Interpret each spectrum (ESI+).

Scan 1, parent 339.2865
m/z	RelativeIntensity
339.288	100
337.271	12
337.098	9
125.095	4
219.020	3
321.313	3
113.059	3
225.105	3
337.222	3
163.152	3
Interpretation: Tentative composition C21H39O3+. This scan alone may not settle the call. Retention 6.8 min.

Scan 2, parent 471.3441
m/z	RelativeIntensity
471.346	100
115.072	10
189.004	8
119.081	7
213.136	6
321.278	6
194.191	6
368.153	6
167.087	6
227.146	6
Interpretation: Tentative composition C30H47O4+. This scan alone may not settle the call. Retention 5.9 min.

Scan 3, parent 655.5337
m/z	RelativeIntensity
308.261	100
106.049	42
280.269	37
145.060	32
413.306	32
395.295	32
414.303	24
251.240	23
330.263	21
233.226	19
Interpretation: Tentative composition C42H71O5+. This scan alone may not settle the call. Some main peaks are unassigned, so the spectrum may be mixed. Retention 9.0 min.

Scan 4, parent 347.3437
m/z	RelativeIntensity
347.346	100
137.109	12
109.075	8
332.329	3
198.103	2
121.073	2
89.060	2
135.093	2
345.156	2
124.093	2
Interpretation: By mass alone: 109.075 C6H9N2+, 89.060 C4H9O2+. Retention 9.4 min.

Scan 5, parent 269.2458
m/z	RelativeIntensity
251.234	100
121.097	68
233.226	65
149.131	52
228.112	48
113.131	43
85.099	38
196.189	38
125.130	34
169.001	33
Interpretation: The ion is C17H33O2+. This scan alone may not settle the call. Some main peaks are unassigned, so the spectrum may be mixed. Retention 6.6 min.

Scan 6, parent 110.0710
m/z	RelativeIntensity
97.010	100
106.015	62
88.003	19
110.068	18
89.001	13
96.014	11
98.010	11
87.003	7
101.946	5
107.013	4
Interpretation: C5H8N3+; most likely C5H7N3 as [M+H]+. No structure assigned. Some main peaks are unassigned, so the spectrum may be mixed. Retention 10.0 min.

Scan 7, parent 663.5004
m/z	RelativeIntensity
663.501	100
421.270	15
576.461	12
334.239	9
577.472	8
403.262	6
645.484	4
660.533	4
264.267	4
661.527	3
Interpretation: Precursor loses H2O to 645.484. Retention 8.8 min.

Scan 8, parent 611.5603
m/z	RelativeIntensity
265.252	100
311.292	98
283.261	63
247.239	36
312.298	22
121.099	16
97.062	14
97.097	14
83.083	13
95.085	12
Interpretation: Tentative composition C38H75O5+. This scan alone may not settle the call. Retention 8.7 min.

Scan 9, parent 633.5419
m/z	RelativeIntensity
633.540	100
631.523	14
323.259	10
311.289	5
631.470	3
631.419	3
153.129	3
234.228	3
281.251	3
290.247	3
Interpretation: Tentative composition C38H74NaO5+. This scan alone may not settle the call. Retention 8.7 min.

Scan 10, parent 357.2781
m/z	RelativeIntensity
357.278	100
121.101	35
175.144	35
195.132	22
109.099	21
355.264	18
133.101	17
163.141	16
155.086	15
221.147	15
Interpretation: Main product ions: 133.101 C10H13+, 121.101 C9H13+. Tentative composition C24H37O2+. Some main peaks are unassigned, so the spectrum may be mixed. Retention 6.1 min.

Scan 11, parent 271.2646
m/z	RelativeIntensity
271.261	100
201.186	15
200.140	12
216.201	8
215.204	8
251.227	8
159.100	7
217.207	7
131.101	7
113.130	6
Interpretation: Tentative composition C17H35O2+. This scan alone may not settle the call. Retention 7.2 min.

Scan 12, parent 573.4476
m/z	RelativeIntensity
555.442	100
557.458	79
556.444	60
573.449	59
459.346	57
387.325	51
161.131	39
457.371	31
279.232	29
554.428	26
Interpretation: The ion is C36H61O5+. This scan alone may not settle the call. Retention 7.5 min.

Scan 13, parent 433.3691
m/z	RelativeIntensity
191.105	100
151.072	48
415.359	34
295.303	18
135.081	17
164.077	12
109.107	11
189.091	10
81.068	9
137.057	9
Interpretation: Tentative composition C28H49O3+. This scan alone may not settle the call. Retention 7.9 min.

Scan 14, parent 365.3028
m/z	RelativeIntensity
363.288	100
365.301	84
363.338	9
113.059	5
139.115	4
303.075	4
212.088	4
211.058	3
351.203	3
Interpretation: Ranked ion formulas (unconfirmed): C23H41O3+ (score 0.14, explains 44%). Retention 7.0 min.

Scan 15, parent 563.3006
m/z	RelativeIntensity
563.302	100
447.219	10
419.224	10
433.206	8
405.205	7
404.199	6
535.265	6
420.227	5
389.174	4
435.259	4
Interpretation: Precursor loses C2H4 to 535.265. Retention 8.1 min.

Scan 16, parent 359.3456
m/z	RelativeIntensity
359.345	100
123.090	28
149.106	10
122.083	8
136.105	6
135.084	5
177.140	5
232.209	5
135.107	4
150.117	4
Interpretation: By mass alone: 149.106 C9H13N2+, 123.090 C7H11N2+. Retention 9.0 min.

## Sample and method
Source: Homo sapiens
Mass spectrometer: maXis
Method: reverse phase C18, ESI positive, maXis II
Extract: methanol-water (1:1)
Clinical group: healthy
Material: feces
Project: twin study
Tags: fecal, NAFLD, twins
Accession: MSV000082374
